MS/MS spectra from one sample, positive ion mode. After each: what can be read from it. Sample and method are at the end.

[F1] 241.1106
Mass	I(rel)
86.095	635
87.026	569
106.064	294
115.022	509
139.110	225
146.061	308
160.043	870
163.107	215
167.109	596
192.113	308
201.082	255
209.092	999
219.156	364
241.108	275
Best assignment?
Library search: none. No confident formula. Mass differences fit C2H2O3 to 167.109. Small ions: 86.095 C5H12N+. It comes off at 186 s.

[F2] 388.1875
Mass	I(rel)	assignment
86.095	346	C5H12N+
98.060	218	C5H8NO+
116.071	999	C5H10NO2+
126.056	458	C6H8NO2+
130.065	132	C9H8N+
160.043	383
213.125	131	C10H17N2O3+
229.156	242
245.129	577	C14H17N2O2+
246.133	139
273.125	457	C15H17N2O3+
328.184	120
386.225	203
388.187	278	C20H26N3O5+ precursor
What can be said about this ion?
Ion C20H26N3O5+, likely [M+H]+ of C20H25N3O5; structure open. Likely class: Carboxylic acids and derivatives. This scan alone may not settle the call. It comes off at 188 s.
Structure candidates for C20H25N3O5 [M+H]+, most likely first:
- O=CN1CCCC1C(=O)NC(Cc1ccccc1)C(=O)N1CCCC1C(=O)O (in silico), p=0.18
- not listed, p=0.82

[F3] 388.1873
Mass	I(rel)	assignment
86.096	639	C5H12N+
98.061	469	C5H8NO+
116.070	999	C5H10NO2+
120.083	230
126.055	865	C6H8NO2+
147.114	211	C6H15N2O2+
160.042	301
229.155	308	C11H21N2O3+
230.163	149
245.130	434
273.126	502
370.172	144	C20H24N3O4+ (loss of H2O)
386.227	200
388.192	211
Identity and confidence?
Ion C20H26N3O5+, likely [M+H]+ of C20H25N3O5; structure open. Likely class: Carboxylic acids and derivatives. This scan alone may not settle the call. It comes off at 187 s.
Structure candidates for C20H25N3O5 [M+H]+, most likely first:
- O=CN1CCCC1C(=O)NC(Cc1ccccc1)C(=O)N1CCCC1C(=O)O (in silico), p=0.18
- not listed, p=0.82

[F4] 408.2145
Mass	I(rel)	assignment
86.096	258	C5H12N+
120.081	999	C8H10N+
121.084	93
132.102	190	C6H14NO2+
136.078	240
197.130	121	C10H17N2O2+
243.138	179	C16H19O2+
249.124	448	C13H17N2O3+
249.161	103
261.158	128	C15H21N2O2+
276.137	149
277.120	839
278.121	116
408.215	495	C20H30N3O6+ precursor
What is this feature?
Ion C20H30N3O6+, likely [M+H]+ of C20H29N3O6; structure open. Likely class: Polypeptides. It comes off at 186 s.
Structure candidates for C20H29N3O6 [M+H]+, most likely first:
- Phe-Glu-Leu, CC(C)CC(NC(=O)C(CCC(=O)O)NC(=O)C(N)Cc1ccccc1)C(=O)O, p=0.30
- Phe-Glu-Ile, CCC(C)C(NC(=O)C(CCC(=O)O)NC(=O)C(N)Cc1ccccc1)C(=O)O, p=0.14
- not listed, p=0.56

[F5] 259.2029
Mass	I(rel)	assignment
84.080	94	C5H10N+
86.096	389	C5H12N+
110.071	96
116.068	118
120.079	149	C8H10N+
132.107	94
144.079	184
146.116	345	C7H16NO2+
147.116	116	C11H15+
160.132	691	C8H18NO2+ (loss of C5H9NO)
185.168	306
223.150	107
244.175	131
259.201	999	C13H27N2O3+ precursor
What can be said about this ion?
Ion C13H27N2O3+, likely [M+H]+ of C13H26N2O3; structure open. This scan alone may not settle the call. It comes off at 187 s.

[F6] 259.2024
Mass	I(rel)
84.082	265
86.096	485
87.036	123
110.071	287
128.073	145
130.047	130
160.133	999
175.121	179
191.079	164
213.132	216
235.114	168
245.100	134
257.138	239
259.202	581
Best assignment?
Composition C13H27N2O3+; not identified further. This scan alone may not settle the call. It comes off at 188 s.

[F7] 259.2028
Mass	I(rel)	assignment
84.081	153	C5H10N+
86.095	888	C5H12N+
110.074	306
120.082	289	C8H10N+
129.105	171
134.065	167
146.123	191
156.077	160
160.045	160
160.133	999	C8H18NO2+ (loss of C5H9NO)
185.166	171	C10H21N2O+ (loss of C3H6O2)
188.048	160
192.009	150
259.203	821	C13H27N2O3+ precursor
Annotation?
Ion C13H27N2O3+, likely [M+H]+ of C13H26N2O3; structure open. This scan alone may not settle the call. It comes off at 189 s.

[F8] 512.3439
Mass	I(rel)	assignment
86.097	196	C5H12N+
120.080	103	C8H10N+
136.076	119	C8H10NO+
173.093	999	C7H13N2O3+
174.098	136
187.109	75	C8H15N2O3+
199.181	290	C11H23N2O+
213.122	114	C10H17N2O3+
227.177	204	C12H23N2O2+
229.155	190	C11H21N2O3+
286.177	189	C13H24N3O4+
340.258	146
419.751	133
512.345	469	C25H46N5O6+ precursor
Identity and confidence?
Ion C25H46N5O6+, likely [M+H]+ of C25H45N5O6; structure open. Likely class: Polypeptides. This scan alone may not settle the call. It comes off at 189 s.

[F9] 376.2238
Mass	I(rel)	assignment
86.097	344	C5H12N+
116.069	140	C5H10NO2+
120.081	472	C8H10N+
159.092	110	C10H11N2+
215.140	99	C10H19N2O3+
217.134	190	C13H17N2O+
229.156	422	C11H21N2O3+
233.165	436	C14H21N2O+
243.134	194	C11H19N2O4+
244.109	252	C13H14N3O2+
245.133	234	C19H17+
261.161	454	C15H21N2O2+
263.140	115
376.223	999	C20H30N3O4+ precursor
What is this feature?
Ion C20H30N3O4+, likely [M+H]+ of C20H29N3O4; structure open. It comes off at 187 s.
Structure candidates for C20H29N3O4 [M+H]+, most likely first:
- Ile-Phe-Pro, CCC(C)C(N)C(=O)NC(Cc1ccccc1)C(=O)N1CCCC1C(=O)O, p=0.14
- Leu-Phe-Pro, CC(C)CC(N)C(=O)NC(Cc1ccccc1)C(=O)N1CCCC1C(=O)O, p=0.14
- Phe-Leu-Pro, CC(C)CC(NC(=O)C(N)Cc1ccccc1)C(=O)N1CCCC1C(=O)O, p=0.10
- Phe-Ile-Pro, CCC(C)C(NC(=O)C(N)Cc1ccccc1)C(=O)N1CCCC1C(=O)O, p=0.09
- Phe-Pro-Ile, CCC(C)C(NC(=O)C1CCCN1C(=O)C(N)Cc1ccccc1)C(=O)O, p=0.07
- not listed, p=0.46

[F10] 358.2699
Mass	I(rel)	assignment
86.096	999	C5H12N+
116.072	615	C5H10NO2+
120.081	135	C8H10N+
160.044	605
199.181	602	C11H23N2O+
200.180	135
227.175	808	C12H23N2O2+
229.120	148	C10H17N2O4+
229.156	346	C11H21N2O3+
245.187	205	C12H25N2O3+
324.136	165
333.085	168
356.216	141
358.273	420	C18H36N3O4+ precursor
What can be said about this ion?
Composition C18H36N3O4+; not identified further. This scan alone may not settle the call. It comes off at 185 s.
Structure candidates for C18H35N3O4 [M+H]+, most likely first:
- Leu-leu-leu, CC(C)CC(N)C(=O)NC(CC(C)C)C(=O)NC(CC(C)C)C(=O)O, p=0.12
- Ile-Ile-Ile, CCC(C)C(N)C(=O)NC(C(=O)NC(C(=O)O)C(C)CC)C(C)CC, p=0.09
- Leu-Ile-Ile, CCC(C)C(NC(=O)C(NC(=O)C(N)CC(C)C)C(C)CC)C(=O)O, p=0.05
- Leu-Ile-Leu, CCC(C)C(NC(=O)C(N)CC(C)C)C(=O)NC(CC(C)C)C(=O)O, p=0.04
- Ile-Ile-Leu, CCC(C)C(N)C(=O)NC(C(=O)NC(CC(C)C)C(=O)O)C(C)CC, p=0.04
- not listed, p=0.66

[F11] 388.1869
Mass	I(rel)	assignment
86.096	312	C5H12N+
98.061	225	C5H8NO+
116.071	999	C5H10NO2+
126.055	333	C6H8NO2+
160.044	250
201.121	86	C9H17N2O3+
213.124	144	C10H17N2O3+
229.156	396	C11H21N2O3+
245.128	550	C14H17N2O2+
246.132	85
273.125	395
274.123	83	C19H16NO+
386.221	130
388.186	313	C20H26N3O5+ precursor
Identity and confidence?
Ion C20H26N3O5+, likely [M+H]+ of C20H25N3O5; structure open. Likely class: Carboxylic acids and derivatives. This scan alone may not settle the call. It comes off at 189 s.
Structure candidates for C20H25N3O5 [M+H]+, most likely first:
- O=CN1CCCC1C(=O)NC(Cc1ccccc1)C(=O)N1CCCC1C(=O)O (in silico), p=0.18
- not listed, p=0.82

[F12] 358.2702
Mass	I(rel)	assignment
84.081	105	C5H10N+
86.096	778	C5H12N+
114.039	100
116.071	363	C5H10NO2+
120.078	129
132.104	166
160.043	497
199.182	682	C11H23N2O+
227.176	999	C12H23N2O2+
228.180	110
229.156	187	C11H21N2O3+
245.183	105	C12H25N2O3+
324.137	116
358.268	210	C18H36N3O4+ precursor
Best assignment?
[M+H]+ of C18H35N3O4; a weak lead is Leu-Leu-Ile, CCC(C)C(NC(=O)C(CC(C)C)NC(=O)C(N)CC(C)C)C(=O)O or something close to it. It comes off at 187 s.

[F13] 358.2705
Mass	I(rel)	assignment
86.097	771	C5H12N+
106.067	134	C7H8N+
114.038	111
116.071	614	C5H10NO2+
132.101	155	C6H14NO2+
160.043	562
199.181	831	C11H23N2O+
227.105	142
227.177	999	C12H23N2O2+
228.179	135
245.185	177	C12H25N2O3+
324.141	102
333.090	109
358.270	280	C18H36N3O4+ precursor
Annotation?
[M+H]+ of C18H35N3O4; a weak lead is Leu-Leu-Ile, CCC(C)C(NC(=O)C(CC(C)C)NC(=O)C(N)CC(C)C)C(=O)O or something close to it. It comes off at 188 s.

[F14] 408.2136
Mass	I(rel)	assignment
86.097	241	C5H12N+
102.057	127
120.081	999	C8H10N+
132.101	135	C6H14NO2+
136.079	142
243.135	216	C11H19N2O4+
249.123	484	C13H17N2O3+
249.157	166
261.151	114
277.121	631	C19H17O2+
277.154	269	C15H21N2O3+
278.120	129	C18H16NO2+
406.224	116
408.215	519	C20H30N3O6+ precursor
Identity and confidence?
[M+H]+ of C20H29N3O6; a weak lead is Phe-Leu-Glu, CC(C)CC(NC(=O)C(N)Cc1ccccc1)C(=O)NC(CCC(=O)O)C(=O)O or something close to it. It comes off at 189 s.

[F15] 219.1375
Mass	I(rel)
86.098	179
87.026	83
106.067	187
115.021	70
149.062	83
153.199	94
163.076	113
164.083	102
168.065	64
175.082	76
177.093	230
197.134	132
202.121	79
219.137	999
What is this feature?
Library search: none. No confident formula. Mass differences fit C4H8 to 163.076. Small ions: 86.098 C5H12N+. It comes off at 191 s.

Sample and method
Species: Mus musculus
Instrument: maXis
Preparation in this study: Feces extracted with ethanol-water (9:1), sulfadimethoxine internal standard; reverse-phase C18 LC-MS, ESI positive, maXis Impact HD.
Time: 11 months
Material: feces
Strain: C57Bl/6
Extract: ethanol-water (9:1)
Health: NASH, obesity, HCC,CD8KO, ABX
Antibiotics: ampicillin, vancomycin, neomycin, metronidazole
Treatment: high-fat diet
Genotype: Cd8a knockout
Method: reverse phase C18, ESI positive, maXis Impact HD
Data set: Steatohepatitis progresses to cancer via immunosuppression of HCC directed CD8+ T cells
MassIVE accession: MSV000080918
